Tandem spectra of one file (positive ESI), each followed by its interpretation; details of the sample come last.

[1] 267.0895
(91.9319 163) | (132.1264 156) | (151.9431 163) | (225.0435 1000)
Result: Reads as siloxane background ion. This scan alone may not settle the call. The spectrum may be mixed. Retention 2.1 min.

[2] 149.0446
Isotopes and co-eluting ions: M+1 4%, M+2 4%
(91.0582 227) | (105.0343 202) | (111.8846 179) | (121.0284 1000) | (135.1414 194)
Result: Ion formula probably C5H9O5+. Retention 2.1 min.

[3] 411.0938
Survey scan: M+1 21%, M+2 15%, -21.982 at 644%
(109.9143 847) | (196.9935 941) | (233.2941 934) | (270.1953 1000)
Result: Ion formula probably C20H15F3N2NaO3+. Another ion of the same compound would help confirm this. Much of the strong signal is not assigned to this ion. Retention 2.1 min.

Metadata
Sample origin: Homo sapiens
Mass spectrometer: Thermo Scientific Q Exactive Orbitrap
Clinical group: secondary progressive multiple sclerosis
Material: cerebrospinal fluid
Treatment: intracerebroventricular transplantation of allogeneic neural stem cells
Time: run-in end (before transplantation)
Method: lipidomics positive mode
Run details: time group: REND
Project: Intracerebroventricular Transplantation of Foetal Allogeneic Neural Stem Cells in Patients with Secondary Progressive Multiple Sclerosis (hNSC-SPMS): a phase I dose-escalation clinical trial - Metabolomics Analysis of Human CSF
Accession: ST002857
